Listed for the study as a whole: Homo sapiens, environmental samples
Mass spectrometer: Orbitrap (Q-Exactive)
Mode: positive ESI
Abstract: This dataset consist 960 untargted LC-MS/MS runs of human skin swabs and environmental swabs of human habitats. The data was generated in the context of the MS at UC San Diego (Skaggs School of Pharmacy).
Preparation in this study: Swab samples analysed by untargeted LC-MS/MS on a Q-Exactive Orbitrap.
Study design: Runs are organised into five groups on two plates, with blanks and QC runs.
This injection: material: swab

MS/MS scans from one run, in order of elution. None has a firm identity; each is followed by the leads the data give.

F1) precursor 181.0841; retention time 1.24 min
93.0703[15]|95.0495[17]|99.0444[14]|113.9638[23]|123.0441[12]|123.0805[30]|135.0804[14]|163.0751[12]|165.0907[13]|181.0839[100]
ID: Tentative composition C8H14NaO3+. The call may need more than this one scan. (p = 0.69).
Assigned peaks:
  m/z 93.0703 C7H9+
  m/z 95.0495 C6H7O+
  m/z 99.0444 C5H7O2+
  m/z 181.0839 precursor

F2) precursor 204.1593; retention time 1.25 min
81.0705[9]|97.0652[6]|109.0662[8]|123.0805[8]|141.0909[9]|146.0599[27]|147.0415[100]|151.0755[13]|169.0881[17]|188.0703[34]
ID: Tentative composition C10H22NO3+. A better scan would help confirm this. Some main peaks are unassigned, so the spectrum may be mixed.

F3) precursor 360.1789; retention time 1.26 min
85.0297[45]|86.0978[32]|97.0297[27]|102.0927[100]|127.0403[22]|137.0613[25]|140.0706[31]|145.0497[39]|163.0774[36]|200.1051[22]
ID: Tentative composition C20H26NO5+. A better scan would help confirm this.
